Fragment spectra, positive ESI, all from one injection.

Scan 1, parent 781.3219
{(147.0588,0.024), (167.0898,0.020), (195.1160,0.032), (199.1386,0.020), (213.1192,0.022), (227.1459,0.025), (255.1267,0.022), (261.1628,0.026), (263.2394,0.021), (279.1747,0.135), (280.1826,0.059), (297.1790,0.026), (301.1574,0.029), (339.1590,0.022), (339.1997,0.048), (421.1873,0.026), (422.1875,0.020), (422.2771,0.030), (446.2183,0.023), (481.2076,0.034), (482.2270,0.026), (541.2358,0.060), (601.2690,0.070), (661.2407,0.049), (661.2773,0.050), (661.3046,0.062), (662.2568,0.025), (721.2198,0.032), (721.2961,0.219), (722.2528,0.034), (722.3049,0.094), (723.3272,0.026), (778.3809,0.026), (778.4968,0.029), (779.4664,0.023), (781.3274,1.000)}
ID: Tentative composition C36H54NaO17+. (p = 0.54). Eluted at 5.1 min.
Peak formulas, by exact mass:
781.3274 C36H54NaO17+ (precursor)
339.1997 C15H31O8+
263.2394 C18H31O+
167.0898 C6H15O5+

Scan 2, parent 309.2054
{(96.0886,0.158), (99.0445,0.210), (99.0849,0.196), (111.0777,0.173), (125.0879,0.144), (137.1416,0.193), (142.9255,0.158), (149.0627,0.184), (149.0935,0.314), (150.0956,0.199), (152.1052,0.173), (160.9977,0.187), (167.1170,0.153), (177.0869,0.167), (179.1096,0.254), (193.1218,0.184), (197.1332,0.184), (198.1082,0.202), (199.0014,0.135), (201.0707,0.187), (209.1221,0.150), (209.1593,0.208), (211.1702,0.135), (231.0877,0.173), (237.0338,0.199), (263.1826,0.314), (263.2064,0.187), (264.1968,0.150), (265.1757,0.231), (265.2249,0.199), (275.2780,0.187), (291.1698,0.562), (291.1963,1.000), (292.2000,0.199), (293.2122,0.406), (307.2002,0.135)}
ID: Tentative composition C18H29O4+. A better scan would help confirm this. Much of the strong signal is not assigned to this ion. Eluted at 5.2 min.

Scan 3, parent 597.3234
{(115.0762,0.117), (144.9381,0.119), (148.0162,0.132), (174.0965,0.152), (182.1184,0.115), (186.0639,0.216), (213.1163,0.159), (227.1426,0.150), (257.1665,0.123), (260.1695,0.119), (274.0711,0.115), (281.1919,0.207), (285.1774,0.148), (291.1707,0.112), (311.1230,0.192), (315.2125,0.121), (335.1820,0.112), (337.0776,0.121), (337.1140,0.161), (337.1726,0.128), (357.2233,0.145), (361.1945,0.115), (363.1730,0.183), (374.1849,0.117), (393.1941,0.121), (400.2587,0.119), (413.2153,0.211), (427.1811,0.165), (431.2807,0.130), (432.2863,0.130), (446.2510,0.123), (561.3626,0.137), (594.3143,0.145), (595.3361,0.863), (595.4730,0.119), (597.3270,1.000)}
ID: Tentative composition C29H50NaO11+. This ion alone may not settle the call. Eluted at 5.2 min.

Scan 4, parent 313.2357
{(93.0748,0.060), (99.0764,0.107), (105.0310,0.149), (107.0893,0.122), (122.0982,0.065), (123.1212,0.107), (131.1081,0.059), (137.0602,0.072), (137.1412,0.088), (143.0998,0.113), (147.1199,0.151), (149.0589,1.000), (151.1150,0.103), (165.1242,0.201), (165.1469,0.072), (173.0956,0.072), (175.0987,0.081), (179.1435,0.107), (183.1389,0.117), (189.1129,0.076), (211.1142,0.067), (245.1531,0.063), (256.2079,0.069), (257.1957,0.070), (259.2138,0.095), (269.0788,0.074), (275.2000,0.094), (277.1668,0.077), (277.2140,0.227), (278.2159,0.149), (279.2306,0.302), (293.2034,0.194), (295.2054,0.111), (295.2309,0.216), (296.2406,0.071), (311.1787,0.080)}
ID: Tentative composition C18H33O4+. Eluted at 5.1 min.

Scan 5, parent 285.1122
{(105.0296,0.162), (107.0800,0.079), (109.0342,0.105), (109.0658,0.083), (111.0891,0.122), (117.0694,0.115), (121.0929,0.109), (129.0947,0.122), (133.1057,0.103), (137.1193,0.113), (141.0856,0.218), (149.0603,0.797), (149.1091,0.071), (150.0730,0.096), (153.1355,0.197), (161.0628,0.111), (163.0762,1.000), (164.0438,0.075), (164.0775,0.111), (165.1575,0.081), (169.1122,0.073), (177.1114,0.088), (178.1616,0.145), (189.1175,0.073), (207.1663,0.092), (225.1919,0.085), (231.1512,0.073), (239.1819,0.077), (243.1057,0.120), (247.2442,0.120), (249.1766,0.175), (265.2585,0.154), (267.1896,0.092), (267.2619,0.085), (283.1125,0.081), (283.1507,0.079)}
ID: Tentative composition C17H17O4+. Eluted at 5.0 min.

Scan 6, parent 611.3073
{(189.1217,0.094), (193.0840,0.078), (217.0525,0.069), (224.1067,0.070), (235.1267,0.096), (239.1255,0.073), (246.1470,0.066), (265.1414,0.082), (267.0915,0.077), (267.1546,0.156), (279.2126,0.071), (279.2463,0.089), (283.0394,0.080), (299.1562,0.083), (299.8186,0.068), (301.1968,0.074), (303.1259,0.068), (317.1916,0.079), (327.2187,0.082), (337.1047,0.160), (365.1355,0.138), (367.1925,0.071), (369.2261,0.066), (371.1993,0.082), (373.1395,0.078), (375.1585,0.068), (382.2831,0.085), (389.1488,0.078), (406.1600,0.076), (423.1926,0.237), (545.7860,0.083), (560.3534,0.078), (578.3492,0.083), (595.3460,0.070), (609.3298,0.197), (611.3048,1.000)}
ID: Tentative composition C29H48NaO12+. This ion alone may not settle the call. Eluted at 5.1 min.

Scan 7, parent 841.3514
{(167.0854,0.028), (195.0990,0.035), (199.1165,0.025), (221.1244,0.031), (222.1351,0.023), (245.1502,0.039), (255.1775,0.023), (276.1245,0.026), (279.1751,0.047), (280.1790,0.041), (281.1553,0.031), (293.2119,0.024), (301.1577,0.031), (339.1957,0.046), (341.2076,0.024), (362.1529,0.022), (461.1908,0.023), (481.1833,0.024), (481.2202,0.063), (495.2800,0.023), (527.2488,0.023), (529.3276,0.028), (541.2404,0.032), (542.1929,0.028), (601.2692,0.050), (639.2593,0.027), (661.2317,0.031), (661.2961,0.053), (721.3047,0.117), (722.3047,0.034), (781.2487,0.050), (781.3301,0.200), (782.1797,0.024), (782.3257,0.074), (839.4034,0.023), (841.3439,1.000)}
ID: Losses from the precursor: C2H4O2 to 781.3301, C6H12O6 to 661.2961. Eluted at 5.1 min.

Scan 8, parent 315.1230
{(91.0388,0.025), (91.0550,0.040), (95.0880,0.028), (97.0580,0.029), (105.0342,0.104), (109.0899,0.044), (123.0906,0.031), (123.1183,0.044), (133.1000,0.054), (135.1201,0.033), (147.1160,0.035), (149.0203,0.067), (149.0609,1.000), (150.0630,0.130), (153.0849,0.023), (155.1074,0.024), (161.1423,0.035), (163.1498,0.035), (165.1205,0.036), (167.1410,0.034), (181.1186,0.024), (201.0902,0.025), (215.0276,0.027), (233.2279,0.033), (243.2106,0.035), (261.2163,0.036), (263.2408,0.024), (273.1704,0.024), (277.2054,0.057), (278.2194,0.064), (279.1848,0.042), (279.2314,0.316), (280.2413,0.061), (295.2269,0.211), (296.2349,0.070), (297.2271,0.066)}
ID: [M+H]+ of C18H18O5, probably Diethylene glycol dibenzoate, O=C(OCCOCCOC(=O)c1ccccc1)c1ccccc1. A better scan would help confirm this. (p = 0.83). Eluted at 5.2 min.
Peak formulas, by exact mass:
149.0609 C9H9O2+
133.1000 C10H13+
105.0342 C7H5O+ benzoyl
Possible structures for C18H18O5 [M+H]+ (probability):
83% Diethylene glycol dibenzoate, O=C(OCCOCCOC(=O)c1ccccc1)c1ccccc1
17% none of these

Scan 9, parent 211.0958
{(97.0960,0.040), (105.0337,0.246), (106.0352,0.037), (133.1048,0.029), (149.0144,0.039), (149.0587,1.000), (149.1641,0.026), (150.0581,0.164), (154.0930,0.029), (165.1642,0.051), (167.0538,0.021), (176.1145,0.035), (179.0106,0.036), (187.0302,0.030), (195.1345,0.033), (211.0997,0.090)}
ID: [M+H]+ of C11H14O4, probably 2-(2-Hydroxyethoxy)ethyl benzoate, O=C(OCCOCCO)c1ccccc1. Likely class: Benzene and substituted derivatives. A better scan would help confirm this. (p = 0.77). Eluted at 5.1 min.
Peak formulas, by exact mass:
149.0587 C9H9O2+ (loss of C2H6O2)
105.0337 C7H5O+ benzoyl
Possible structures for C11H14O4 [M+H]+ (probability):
77% 2-(2-Hydroxyethoxy)ethyl benzoate, O=C(OCCOCCO)c1ccccc1
23% none of these

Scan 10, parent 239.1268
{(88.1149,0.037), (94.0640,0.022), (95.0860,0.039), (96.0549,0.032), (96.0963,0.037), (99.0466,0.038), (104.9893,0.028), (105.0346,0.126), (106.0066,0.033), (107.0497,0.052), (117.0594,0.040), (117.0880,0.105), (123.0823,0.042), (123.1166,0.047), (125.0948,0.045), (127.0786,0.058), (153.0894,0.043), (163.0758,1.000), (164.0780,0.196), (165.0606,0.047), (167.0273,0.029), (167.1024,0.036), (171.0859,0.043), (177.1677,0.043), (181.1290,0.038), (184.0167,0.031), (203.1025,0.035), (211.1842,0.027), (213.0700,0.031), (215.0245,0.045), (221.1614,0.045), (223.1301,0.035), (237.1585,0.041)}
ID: Ion C13H19O4+, likely [M+H]+ of C13H18O4; structure open. Likely class: Benzene and substituted derivatives. A better scan would help confirm this. (p = 0.93). Eluted at 5.0 min.
Peak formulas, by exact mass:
163.0758 C10H11O2+ (loss of C3H8O2)
153.0894 C9H13O2+ (loss of C4H6O2)
125.0948 C8H13O+
123.1166 C9H15+
123.0823 C8H11O+
107.0497 C7H7O+
105.0346 C7H5O+
Possible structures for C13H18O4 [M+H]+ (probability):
17% 1-(2-hydroxypropoxy)propan-2-yl benzoate, CC(O)COCC(C)OC(=O)c1ccccc1
8% 1-(1-hydroxypropan-2-yloxy)propan-2-yl benzoate, CC(CO)OCC(C)OC(=O)c1ccccc1
8% 2-(2-hydroxypropoxy)propyl benzoate, CC(O)COC(C)COC(=O)c1ccccc1
5% 3-(3-hydroxypropoxy)propyl benzoate, O=C(OCCCOCCCO)c1ccccc1
4% 2-(1-hydroxypropan-2-yloxy)propyl benzoate, CC(CO)OC(C)COC(=O)c1ccccc1
58% none of these

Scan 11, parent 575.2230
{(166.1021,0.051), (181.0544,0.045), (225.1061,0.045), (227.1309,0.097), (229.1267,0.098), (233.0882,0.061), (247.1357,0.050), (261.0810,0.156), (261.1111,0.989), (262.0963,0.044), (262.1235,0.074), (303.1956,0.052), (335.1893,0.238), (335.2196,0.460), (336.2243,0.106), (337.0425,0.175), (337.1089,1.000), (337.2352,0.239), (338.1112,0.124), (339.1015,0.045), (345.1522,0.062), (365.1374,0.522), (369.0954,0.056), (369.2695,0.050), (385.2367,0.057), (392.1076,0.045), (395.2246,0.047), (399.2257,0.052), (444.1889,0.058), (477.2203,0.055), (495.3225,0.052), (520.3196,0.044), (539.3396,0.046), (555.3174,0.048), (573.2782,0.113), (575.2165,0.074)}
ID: Ion C31H36NaO9+, likely [M+Na]+ of C31H36O9; structure open. A better scan would help confirm this. (p = 0.74). Eluted at 5.1 min.
Peak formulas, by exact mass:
477.2203 C27H34NaO6+ (loss of C4H2O3)
399.2257 C26H32NaO2+
395.2246 C25H31O4+
337.1089 C20H17O5+
247.1357 C15H19O3+

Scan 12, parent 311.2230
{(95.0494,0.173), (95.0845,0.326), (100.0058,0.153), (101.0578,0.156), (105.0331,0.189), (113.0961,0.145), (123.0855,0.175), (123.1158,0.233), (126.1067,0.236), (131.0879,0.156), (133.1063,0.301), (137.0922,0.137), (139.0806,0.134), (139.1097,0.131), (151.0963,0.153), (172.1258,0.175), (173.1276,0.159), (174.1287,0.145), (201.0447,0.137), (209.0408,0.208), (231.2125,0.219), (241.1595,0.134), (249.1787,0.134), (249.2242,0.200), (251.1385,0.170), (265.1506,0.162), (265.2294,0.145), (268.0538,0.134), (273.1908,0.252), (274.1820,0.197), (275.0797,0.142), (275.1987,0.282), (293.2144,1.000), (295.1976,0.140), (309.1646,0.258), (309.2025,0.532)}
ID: Tentative composition C18H31O4+. A better scan would help confirm this. Much of the strong signal is not assigned to this ion. Eluted at 5.0 min.

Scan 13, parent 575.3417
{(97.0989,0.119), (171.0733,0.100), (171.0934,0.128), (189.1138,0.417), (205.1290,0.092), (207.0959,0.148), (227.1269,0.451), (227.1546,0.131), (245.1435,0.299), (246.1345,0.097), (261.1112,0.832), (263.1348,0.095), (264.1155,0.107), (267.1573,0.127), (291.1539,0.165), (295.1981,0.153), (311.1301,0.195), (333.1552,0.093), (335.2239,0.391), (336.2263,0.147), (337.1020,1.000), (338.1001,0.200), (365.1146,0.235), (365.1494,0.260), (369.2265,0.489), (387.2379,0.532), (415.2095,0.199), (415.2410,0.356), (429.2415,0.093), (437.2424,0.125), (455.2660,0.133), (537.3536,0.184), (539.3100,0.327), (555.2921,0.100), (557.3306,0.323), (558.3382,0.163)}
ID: Tentative composition C29H51O11+. A better scan would help confirm this. (p = 0.70). Eluted at 5.2 min.
Peak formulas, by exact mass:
557.3306 C29H49O10+ (loss of H2O)
455.2660 C24H39O8+
437.2424 C20H37O10+
387.2379 C20H35O7+
369.2265 C20H33O6+
335.2239 C20H31O4+
333.1552 C15H25O8+
311.1301 C19H19O4+
267.1573 C15H23O4+
261.1112 C15H17O4+
227.1269 C12H19O4+
189.1138 C9H17O4+

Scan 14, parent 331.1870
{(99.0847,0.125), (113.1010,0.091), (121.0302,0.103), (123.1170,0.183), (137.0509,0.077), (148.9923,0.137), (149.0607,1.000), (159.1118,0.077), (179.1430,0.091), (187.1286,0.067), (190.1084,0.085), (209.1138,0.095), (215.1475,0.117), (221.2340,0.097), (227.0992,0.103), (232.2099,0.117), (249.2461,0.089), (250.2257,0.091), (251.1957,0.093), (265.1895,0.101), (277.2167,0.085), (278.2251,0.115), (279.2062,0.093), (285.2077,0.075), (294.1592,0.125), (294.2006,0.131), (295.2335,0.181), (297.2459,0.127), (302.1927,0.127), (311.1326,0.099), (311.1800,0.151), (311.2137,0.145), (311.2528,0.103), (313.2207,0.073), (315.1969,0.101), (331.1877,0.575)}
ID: Tentative composition C20H27O4+. A better scan would help confirm this. Eluted at 5.2 min.

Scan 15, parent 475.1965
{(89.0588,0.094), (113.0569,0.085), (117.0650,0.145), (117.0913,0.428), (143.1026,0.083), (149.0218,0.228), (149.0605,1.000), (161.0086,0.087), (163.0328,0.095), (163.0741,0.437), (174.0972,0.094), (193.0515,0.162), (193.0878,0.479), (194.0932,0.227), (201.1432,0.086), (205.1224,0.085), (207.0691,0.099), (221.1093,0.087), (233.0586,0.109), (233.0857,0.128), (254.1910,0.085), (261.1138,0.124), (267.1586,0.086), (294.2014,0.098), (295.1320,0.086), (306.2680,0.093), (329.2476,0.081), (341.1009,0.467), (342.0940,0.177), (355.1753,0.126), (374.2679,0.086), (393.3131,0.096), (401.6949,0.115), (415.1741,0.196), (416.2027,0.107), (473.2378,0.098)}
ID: Losses from the precursor: C2H4O2 to 415.1741. Low-mass fragments fit 89.0588 C4H9O2+. Eluted at 5.1 min.

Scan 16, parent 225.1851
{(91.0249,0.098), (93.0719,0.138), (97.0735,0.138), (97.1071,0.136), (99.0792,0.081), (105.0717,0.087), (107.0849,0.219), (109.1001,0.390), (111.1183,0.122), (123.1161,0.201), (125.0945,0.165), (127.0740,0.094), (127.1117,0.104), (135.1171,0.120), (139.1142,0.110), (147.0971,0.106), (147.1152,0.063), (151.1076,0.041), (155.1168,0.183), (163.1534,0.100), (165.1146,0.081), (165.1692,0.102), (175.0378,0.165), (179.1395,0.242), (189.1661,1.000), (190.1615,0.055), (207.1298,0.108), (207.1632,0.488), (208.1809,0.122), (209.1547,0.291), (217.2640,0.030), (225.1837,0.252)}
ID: Ion C14H25O2+, likely [M+H]+ of C14H24O2; structure open. Eluted at 5.2 min.

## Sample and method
Species: Homo sapiens
MS platform: maXis
Treatment: decomposition of donor body outdoors
Clinical group: deceased
Method: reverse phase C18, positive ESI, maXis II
Material: skin swab
Extract: 80% methanol
Title: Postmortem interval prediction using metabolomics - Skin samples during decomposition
